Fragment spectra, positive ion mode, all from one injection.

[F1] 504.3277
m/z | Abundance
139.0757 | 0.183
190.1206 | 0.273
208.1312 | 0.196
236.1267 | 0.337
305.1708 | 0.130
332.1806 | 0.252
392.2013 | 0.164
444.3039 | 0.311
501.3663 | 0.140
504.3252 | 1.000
Ion C27H47NNaO6+, likely [M+Na]+ of C27H47NO6; structure open. A better scan would help confirm this. Confidence 0.86. Elutes at 8.5 min.
Fragment ions: m/z 139.0757 C8H11O2+ | m/z 305.1708 C16H26NaO4+ | m/z 332.1806 C17H27NNaO4+ | m/z 392.2013 C19H31NNaO6+ | m/z 444.3039 C25H43NNaO4+ | m/z 504.3252 C27H47NNaO6+ (precursor)

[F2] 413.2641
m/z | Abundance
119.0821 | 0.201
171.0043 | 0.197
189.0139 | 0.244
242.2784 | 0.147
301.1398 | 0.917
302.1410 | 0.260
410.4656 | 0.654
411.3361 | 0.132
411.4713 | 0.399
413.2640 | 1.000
Ion formula probably C24H38NaO4+. Elutes at 9.4 min.

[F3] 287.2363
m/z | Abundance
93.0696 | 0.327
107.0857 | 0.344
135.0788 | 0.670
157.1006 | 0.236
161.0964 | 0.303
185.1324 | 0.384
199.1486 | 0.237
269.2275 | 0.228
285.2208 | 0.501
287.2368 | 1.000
Ion C20H31O+, likely [M+H]+ of C20H30O; structure open. Confidence 0.72. Elutes at 8.4 min.
Fragment ions: m/z 93.0696 C7H9+ | m/z 107.0857 C8H11+ | m/z 135.0788 C9H11O+ | m/z 157.1006 C12H13+ | m/z 161.0964 C11H13O+ | m/z 185.1324 C14H17+ | m/z 199.1486 C15H19+ | m/z 269.2275 C20H29+ | m/z 287.2368 C20H31O+ (precursor)

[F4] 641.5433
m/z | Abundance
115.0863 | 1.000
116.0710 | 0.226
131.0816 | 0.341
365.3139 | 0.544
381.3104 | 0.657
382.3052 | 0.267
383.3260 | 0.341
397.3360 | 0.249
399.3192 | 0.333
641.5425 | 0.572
Low-mass fragments fit 116.0710 C5H10NO2+, 115.0863 C5H11N2O+. Elutes at 8.9 min.

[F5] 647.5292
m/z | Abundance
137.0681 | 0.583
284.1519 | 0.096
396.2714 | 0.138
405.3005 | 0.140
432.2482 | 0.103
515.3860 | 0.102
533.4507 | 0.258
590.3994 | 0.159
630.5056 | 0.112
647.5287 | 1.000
Losses from the precursor: NH3 to 630.5056. Elutes at 9.0 min.

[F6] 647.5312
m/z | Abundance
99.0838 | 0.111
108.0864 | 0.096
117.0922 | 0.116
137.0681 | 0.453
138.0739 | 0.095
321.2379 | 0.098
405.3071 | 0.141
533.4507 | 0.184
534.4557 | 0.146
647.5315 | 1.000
[M+Na]+ of C37H72N2O5; a weak lead is 5-amino-2-(9-undecanoyloxyhenicosanoylamino)pentanoic acid, CCCCCCCCCCCCC(CCCCCCCC(=O)NC(CCCN)C(=O)O)OC(=O)CCCCCCCCCC or something close to it. This ion alone may not settle the call. Confidence 0.51. Elutes at 8.8 min.
Fragment ions: m/z 117.0922 C6H13O2+ | m/z 137.0681 C5H10N2NaO+ | m/z 405.3071 C22H42N2NaO3+ | m/z 647.5315 C37H72N2NaO5+ (precursor)

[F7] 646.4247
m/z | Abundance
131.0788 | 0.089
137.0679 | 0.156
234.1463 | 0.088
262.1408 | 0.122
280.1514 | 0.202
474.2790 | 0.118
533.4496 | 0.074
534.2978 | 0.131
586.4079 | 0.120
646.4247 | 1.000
Ion formula probably C35H61NNaO8+. A better scan would help confirm this. Confidence 0.64. Elutes at 9.3 min.
Fragment ions: m/z 262.1408 C13H21NNaO3+ | m/z 474.2790 C25H41NNaO6+ | m/z 534.2978 C27H45NNaO8+ | m/z 586.4079 C33H57NNaO6+ | m/z 646.4247 C35H61NNaO8+ (precursor)

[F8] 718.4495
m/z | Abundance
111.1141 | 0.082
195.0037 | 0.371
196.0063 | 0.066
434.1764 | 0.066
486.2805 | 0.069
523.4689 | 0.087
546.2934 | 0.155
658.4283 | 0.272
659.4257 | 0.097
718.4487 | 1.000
Losses from the precursor: C2H4O2 to 658.4283. Elutes at 8.7 min.

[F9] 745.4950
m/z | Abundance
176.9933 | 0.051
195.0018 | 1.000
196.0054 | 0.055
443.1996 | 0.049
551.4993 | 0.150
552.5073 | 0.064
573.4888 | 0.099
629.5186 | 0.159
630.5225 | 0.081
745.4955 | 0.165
Ion C38H75NaO10P+, likely [M+Na]+ of C38H75O10P; structure open. Likely class: Glycerophospholipids. Confidence 0.81. Elutes at 9.1 min.
Fragment ions: m/z 629.5186 C35H75NaO5P+ | m/z 745.4955 C38H75NaO10P+ (precursor)

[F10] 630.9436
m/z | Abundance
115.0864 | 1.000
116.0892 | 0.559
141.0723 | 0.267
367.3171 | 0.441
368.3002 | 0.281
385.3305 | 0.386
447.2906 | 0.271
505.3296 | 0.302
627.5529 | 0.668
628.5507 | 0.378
Low-mass fragments fit 115.0864 C5H11N2O+. Elutes at 8.5 min.

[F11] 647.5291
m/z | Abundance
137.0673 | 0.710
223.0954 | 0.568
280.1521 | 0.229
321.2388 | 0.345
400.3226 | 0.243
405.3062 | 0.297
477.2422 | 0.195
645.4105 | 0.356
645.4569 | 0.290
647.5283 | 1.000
Ion formula probably C37H72N2NaO5+. This ion alone may not settle the call. Elutes at 9.3 min.

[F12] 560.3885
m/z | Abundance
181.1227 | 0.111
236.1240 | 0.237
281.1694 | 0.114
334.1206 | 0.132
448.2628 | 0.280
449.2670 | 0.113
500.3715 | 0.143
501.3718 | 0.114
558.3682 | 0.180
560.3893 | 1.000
Ion formula probably C31H55NNaO6+. A better scan would help confirm this. Confidence 0.67. Elutes at 9.3 min.
Fragment ions: m/z 181.1227 C11H17O2+ | m/z 236.1240 C11H19NNaO3+ | m/z 281.1694 C14H26NaO4+ | m/z 448.2628 C23H39NNaO6+ | m/z 500.3715 C29H51NNaO4+ | m/z 560.3893 C31H55NNaO6+ (precursor)

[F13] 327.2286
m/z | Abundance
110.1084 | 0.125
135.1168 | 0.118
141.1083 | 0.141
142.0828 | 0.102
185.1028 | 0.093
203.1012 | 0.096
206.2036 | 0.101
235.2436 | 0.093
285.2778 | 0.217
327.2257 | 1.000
Composition C20H32NaO2+; not identified further. This ion alone may not settle the call. Elutes at 8.0 min.

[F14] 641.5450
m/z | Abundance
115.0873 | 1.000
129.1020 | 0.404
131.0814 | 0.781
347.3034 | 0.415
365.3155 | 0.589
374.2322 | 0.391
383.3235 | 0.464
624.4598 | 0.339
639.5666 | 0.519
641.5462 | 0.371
Ion C37H73N2O6+, likely [M+H]+ of C37H72N2O6; structure open. Confidence 0.78. Elutes at 8.4 min.
Ranked candidates for C37H72N2O6 [M+H]+: CC(C)CCCCCCCCCCCC(CC(=O)NC(CCCN)C(=O)O)OC(=O)CC(O)CCCCCCCCCC(C)C (in silico) (0.10) | CC(C)CCCCCCCCCCCC(O)CC(=O)NC(CCCN)C(=O)OC(CCCCCCCCCC(C)C)CC(=O)O (in silico) (0.04) | none of these (0.86)
Fragment ions: m/z 115.0873 C5H11N2O+ | m/z 129.1020 C6H13N2O+ | m/z 131.0814 C5H11N2O2+ | m/z 365.3155 C22H41N2O2+ | m/z 383.3235 C22H43N2O3+ | m/z 641.5462 C37H73N2O6+ (precursor)

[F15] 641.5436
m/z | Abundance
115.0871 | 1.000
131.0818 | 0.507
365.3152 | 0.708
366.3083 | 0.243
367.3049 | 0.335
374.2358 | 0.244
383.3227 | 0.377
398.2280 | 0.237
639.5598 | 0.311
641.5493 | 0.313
Ion C37H73N2O6+, likely [M+H]+ of C37H72N2O6; structure open. Confidence 0.79. Elutes at 8.4 min.
Ranked candidates for C37H72N2O6 [M+H]+: CC(C)CCCCCCCCCCCC(CC(=O)NC(CCCN)C(=O)O)OC(=O)CC(O)CCCCCCCCCC(C)C (in silico) (0.10) | CC(C)CCCCCCCCCCCC(O)CC(=O)NC(CCCN)C(=O)OC(CCCCCCCCCC(C)C)CC(=O)O (in silico) (0.04) | none of these (0.86)
Fragment ions: m/z 115.0871 C5H11N2O+ | m/z 131.0818 C5H11N2O2+ | m/z 365.3152 C22H41N2O2+ | m/z 383.3227 C22H43N2O3+ | m/z 641.5493 C37H73N2O6+ (precursor)

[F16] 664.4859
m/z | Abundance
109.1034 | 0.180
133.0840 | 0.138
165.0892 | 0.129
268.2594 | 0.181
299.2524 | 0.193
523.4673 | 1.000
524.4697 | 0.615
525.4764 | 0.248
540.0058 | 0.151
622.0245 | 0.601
Ion C35H71NO8P+, likely [M+H]+ of C35H70NO8P; structure open. Likely class: Glycerophospholipids. Confidence 0.75. Elutes at 9.4 min.
Fragment ions: m/z 165.0892 C10H13O2+ | m/z 524.4697 C32H62NO4+

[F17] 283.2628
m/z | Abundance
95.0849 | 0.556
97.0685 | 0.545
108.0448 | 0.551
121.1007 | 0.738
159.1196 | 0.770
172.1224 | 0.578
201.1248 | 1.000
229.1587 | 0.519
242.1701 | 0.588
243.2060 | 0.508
Ion formula probably C18H35O2+. Some main peaks are unassigned, so the spectrum may be mixed. Elutes at 7.9 min.

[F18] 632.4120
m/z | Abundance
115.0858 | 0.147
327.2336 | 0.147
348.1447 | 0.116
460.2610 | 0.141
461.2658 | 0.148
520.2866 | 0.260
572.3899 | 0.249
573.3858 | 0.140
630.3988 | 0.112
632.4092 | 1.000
Ion formula probably C34H59NNaO8+. A better scan would help confirm this. Confidence 0.73. Elutes at 8.6 min.
Fragment ions: m/z 327.2336 C22H31O2+ | m/z 348.1447 C16H23NNaO6+ | m/z 520.2866 C26H43NNaO8+ | m/z 572.3899 C32H55NNaO6+ | m/z 573.3858 C34H53O7+ | m/z 632.4092 C34H59NNaO8+ (precursor)

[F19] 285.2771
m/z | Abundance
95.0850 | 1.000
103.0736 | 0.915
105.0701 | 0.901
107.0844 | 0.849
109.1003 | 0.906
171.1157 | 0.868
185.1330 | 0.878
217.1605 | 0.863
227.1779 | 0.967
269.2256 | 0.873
Ion formula probably C18H37O2+. A better scan would help confirm this. Some main peaks are unassigned, so the spectrum may be mixed. Elutes at 9.2 min.

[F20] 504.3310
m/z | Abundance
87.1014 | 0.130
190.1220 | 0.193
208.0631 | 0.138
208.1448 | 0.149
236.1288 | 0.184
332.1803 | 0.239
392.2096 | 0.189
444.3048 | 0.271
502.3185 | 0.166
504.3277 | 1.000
Ion formula probably C27H47NNaO6+. A better scan would help confirm this. Elutes at 8.4 min.

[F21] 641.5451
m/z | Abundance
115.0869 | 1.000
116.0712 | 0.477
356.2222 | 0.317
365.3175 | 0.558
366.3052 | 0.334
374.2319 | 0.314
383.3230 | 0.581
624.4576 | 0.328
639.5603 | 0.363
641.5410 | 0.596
Ion C37H73N2O6+, likely [M+H]+ of C37H72N2O6; structure open. Confidence 0.79. Elutes at 8.3 min.
Ranked candidates for C37H72N2O6 [M+H]+: CC(C)CCCCCCCCCCCC(CC(=O)NC(CCCN)C(=O)O)OC(=O)CC(O)CCCCCCCCCC(C)C (in silico) (0.10) | CC(C)CCCCCCCCCCCC(O)CC(=O)NC(CCCN)C(=O)OC(CCCCCCCCCC(C)C)CC(=O)O (in silico) (0.04) | none of these (0.86)
Fragment ions: m/z 115.0869 C5H11N2O+ | m/z 116.0712 C5H10NO2+ | m/z 365.3175 C22H41N2O2+ | m/z 383.3230 C22H43N2O3+ | m/z 641.5410 C37H73N2O6+ (precursor)

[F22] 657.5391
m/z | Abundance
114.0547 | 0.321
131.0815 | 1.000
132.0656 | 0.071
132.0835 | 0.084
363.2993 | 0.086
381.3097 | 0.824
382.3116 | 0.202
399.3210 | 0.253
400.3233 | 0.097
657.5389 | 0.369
Ion C37H73N2O7+, likely [M+H]+ of C37H72N2O7; structure open. Confidence 0.71. Elutes at 8.9 min.
Fragment ions: m/z 114.0547 C5H8NO2+ | m/z 131.0815 C5H11N2O2+ | m/z 132.0656 C5H10NO3+ | m/z 381.3097 C22H41N2O3+ | m/z 399.3210 C22H43N2O4+ | m/z 657.5389 C37H73N2O7+ (precursor)

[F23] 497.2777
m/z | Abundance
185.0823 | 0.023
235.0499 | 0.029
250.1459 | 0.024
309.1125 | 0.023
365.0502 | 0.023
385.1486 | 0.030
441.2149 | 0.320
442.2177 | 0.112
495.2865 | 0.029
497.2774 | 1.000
Tentatively bis(2,4-ditert-butylphenyl) hydrogen phosphate, CC(C)(C)c1ccc(OP(=O)(O)Oc2ccc(C(C)(C)C)cc2C(C)(C)C)c(C(C)(C)C)c1 (C28H43O4P, [M+Na]+). This ion alone may not settle the call. Confidence 0.54. Elutes at 8.1 min.
Fragment ions: m/z 441.2149 C24H35NaO4P+ | m/z 497.2774 C28H43NaO4P+ (precursor)

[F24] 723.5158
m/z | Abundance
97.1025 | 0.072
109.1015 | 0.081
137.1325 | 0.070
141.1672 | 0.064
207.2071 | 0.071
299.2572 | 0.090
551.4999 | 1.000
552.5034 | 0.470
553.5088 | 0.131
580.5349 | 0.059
Ion C38H76O10P+, likely [M+H]+ of C38H75O10P; structure open. Likely class: Glycerophospholipids. Confidence 0.90. Elutes at 9.0 min.
Fragment ions: m/z 97.1025 C7H13+ | m/z 109.1015 C8H13+ | m/z 137.1325 C10H17+ | m/z 299.2572 C18H35O3+

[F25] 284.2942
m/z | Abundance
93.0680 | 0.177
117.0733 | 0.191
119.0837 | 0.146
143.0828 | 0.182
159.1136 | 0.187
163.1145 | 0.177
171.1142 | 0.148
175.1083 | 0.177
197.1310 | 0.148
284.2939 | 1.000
Ion formula probably C18H38NO+. Some main peaks are unassigned, so the spectrum may be mixed. Elutes at 8.8 min.

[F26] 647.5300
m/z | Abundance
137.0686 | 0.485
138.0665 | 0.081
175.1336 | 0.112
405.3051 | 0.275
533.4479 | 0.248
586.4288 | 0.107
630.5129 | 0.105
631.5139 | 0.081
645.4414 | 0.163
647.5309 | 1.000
[M+Na]+ of C37H72N2O5; a weak lead is 5-amino-2-(9-undecanoyloxyhenicosanoylamino)pentanoic acid, CCCCCCCCCCCCC(CCCCCCCC(=O)NC(CCCN)C(=O)O)OC(=O)CCCCCCCCCC or something close to it. This ion alone may not settle the call. Confidence 0.52. Elutes at 8.9 min.
Fragment ions: m/z 137.0686 C5H10N2NaO+ | m/z 175.1336 C9H19O3+ | m/z 405.3051 C22H42N2NaO3+ | m/z 630.5129 C37H69NNaO5+ | m/z 647.5309 C37H72N2NaO5+ (precursor)

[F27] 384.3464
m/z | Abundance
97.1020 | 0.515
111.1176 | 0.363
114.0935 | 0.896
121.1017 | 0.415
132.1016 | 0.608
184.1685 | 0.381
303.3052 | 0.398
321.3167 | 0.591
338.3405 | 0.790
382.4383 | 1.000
Composition C23H46NO3+; not identified further. A better scan would help confirm this. Confidence 0.95. Elutes at 8.7 min.
Fragment ions: m/z 97.1020 C7H13+ | m/z 111.1176 C8H15+ | m/z 121.1017 C9H13+ | m/z 132.1016 C6H14NO2+ | m/z 184.1685 C11H22NO+ | m/z 303.3052 C22H39+ | m/z 321.3167 C22H41O+ | m/z 338.3405 C22H44NO+

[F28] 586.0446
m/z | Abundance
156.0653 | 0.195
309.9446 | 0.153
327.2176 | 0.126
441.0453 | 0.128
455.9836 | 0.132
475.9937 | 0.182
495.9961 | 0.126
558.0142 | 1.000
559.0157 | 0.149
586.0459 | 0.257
Losses from the precursor: C2H4 to 558.0142. Formula candidates: C15H23N3NaO16P2+ (score 0.76, explains 87%). Top candidate: [M+Na]+ of C15H23N3O16P2. Elutes at 9.1 min.

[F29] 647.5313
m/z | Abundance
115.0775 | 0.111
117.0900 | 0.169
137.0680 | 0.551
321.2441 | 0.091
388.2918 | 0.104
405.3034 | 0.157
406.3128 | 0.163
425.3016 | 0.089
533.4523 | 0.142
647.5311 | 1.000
Ion C37H72N2NaO5+, likely [M+Na]+ of C37H72N2O5; structure open. This ion alone may not settle the call. Confidence 0.74. Elutes at 8.7 min.
Fragment ions: m/z 117.0900 C6H13O2+ | m/z 137.0680 C5H10N2NaO+ | m/z 647.5311 C37H72N2NaO5+ (precursor)

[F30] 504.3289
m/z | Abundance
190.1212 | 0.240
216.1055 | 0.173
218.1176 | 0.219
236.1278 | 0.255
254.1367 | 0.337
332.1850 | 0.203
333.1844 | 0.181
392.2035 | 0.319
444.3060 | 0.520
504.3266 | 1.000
Ion C27H47NNaO6+, likely [M+Na]+ of C27H47NO6; structure open. A better scan would help confirm this. Confidence 0.84. Elutes at 8.5 min.
Fragment ions: m/z 332.1850 C17H27NNaO4+ | m/z 392.2035 C19H31NNaO6+ | m/z 444.3060 C25H43NNaO4+

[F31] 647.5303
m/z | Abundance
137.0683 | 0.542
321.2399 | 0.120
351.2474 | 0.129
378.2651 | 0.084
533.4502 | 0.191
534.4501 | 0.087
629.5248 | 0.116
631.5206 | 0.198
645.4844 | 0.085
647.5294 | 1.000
Ion formula probably C37H72N2NaO5+. This ion alone may not settle the call. Confidence 0.73. Elutes at 8.2 min.
Fragment ions: m/z 137.0683 C5H10N2NaO+ | m/z 378.2651 C20H37NNaO4+ | m/z 629.5248 C37H70N2NaO4+ | m/z 647.5294 C37H72N2NaO5+ (precursor)

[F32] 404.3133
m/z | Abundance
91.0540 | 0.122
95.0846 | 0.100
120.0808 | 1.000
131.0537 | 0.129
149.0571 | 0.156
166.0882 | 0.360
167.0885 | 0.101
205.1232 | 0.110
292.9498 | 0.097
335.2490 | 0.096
[M+H]+ of C25H41NO3; a weak lead is Phe-C16:0, CCCCCCCCCCCCCCCC(=O)NC(Cc1ccccc1)C(=O)O or something close to it. Confidence 0.52. Elutes at 8.5 min.
Ranked candidates for C25H41NO3 [M+H]+: Phe-C16:0, CCCCCCCCCCCCCCCC(=O)NC(Cc1ccccc1)C(=O)O (0.52) | none of these (0.48)
Fragment ions: m/z 91.0540 C7H7+ | m/z 95.0846 C7H11+ | m/z 120.0808 C8H10N+ | m/z 166.0882 C9H12NO2+ | m/z 205.1232 C13H17O2+

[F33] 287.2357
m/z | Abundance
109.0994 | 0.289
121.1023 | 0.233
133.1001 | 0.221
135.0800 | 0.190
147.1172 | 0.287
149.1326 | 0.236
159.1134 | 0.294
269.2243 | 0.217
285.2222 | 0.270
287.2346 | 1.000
Composition C20H31O+; not identified further. Confidence 0.96. Elutes at 8.2 min.
Fragment ions: m/z 109.0994 C8H13+ | m/z 121.1023 C9H13+ | m/z 133.1001 C10H13+ | m/z 135.0800 C9H11O+ | m/z 147.1172 C11H15+ | m/z 149.1326 C11H17+ | m/z 269.2243 C20H29+ | m/z 287.2346 C20H31O+ (precursor)

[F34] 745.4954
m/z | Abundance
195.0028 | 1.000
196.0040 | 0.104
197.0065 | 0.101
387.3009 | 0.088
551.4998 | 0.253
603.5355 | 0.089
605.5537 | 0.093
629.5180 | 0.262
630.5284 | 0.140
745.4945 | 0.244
Ion formula probably C38H75NaO10P+. Likely class: Glycerophospholipids. Confidence 0.82. Elutes at 9.1 min.
Fragment ions: m/z 195.0028 C3H9NaO6P+ | m/z 603.5355 C37H72NaO4+ | m/z 605.5537 C37H74NaO4+ | m/z 629.5180 C35H75NaO5P+ | m/z 745.4945 C38H75NaO10P+ (precursor)

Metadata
Source given for the study: environmental samples
MS platform: maXis
Preparation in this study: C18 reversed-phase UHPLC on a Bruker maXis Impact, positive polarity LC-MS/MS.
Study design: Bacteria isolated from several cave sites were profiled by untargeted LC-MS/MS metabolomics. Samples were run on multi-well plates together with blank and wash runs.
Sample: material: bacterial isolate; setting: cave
Data set: Cave Bacteria Metabolic Profiling
MassIVE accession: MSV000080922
